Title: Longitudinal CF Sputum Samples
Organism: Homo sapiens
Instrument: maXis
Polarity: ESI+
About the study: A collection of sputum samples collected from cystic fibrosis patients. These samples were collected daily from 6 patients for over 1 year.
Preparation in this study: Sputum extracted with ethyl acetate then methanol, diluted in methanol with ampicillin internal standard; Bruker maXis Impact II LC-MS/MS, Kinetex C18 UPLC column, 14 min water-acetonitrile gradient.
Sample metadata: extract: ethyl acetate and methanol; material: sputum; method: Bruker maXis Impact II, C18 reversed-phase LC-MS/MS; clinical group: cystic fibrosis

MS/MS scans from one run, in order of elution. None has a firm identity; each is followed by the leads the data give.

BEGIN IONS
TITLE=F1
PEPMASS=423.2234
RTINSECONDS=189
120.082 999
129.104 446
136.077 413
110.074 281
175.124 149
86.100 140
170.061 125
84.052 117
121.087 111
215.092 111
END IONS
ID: Ion formula probably C20H31N4O6+. A better scan would help confirm this.

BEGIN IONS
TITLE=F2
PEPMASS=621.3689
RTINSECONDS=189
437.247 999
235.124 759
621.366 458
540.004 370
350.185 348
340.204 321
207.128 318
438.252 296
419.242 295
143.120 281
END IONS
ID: Ion formula probably C29H49N8O7+. A better scan would help confirm this.

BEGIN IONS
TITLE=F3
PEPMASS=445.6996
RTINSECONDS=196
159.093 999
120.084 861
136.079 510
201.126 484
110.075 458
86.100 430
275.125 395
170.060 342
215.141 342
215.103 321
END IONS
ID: No confident match or formula.

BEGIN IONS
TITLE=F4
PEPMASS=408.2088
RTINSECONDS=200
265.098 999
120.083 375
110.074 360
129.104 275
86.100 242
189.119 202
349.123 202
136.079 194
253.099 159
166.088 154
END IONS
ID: Ion formula probably C18H31N3NaO6+. Another ion of the same compound would help confirm this. Some main peaks are unassigned, so the spectrum may be mixed.

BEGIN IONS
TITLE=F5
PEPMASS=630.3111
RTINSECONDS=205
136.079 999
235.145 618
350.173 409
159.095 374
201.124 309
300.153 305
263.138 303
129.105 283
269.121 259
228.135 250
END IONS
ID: Ion formula probably C31H44N5O9+. A better scan would help confirm this.
Annotated peaks: 350.173 C22H24NO3+; 300.153 C13H22N3O5+; 269.121 C10H21O8+; 263.138 C14H19N2O3+; 235.145 C13H19N2O2+; 201.124 C9H17N2O3+

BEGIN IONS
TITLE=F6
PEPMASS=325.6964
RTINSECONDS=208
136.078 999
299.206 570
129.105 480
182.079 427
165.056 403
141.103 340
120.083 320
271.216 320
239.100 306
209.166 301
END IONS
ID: Unknown.

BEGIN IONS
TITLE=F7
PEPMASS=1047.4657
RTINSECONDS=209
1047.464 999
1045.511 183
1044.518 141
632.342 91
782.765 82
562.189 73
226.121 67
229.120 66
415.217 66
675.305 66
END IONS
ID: Ion formula probably C46H67N10O18+. Another ion of the same compound would help confirm this.
Annotated peaks: 1047.464 C46H67N10O18+ precursor; 229.120 C11H13N6+; 226.121 C15H16NO+

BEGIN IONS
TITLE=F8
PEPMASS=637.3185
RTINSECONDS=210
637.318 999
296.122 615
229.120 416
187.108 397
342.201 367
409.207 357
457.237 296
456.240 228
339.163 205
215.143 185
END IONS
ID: Ion formula probably C29H45N6O10+.
Annotated peaks: 637.318 C29H45N6O10+ precursor; 456.240 C27H30N5O2+ (C2H15NO8 lost); 342.201 C16H28N3O5+; 339.163 C14H27O9+; 296.122 C13H18N3O5+; 229.120 C11H13N6+; 215.143 C15H19O+
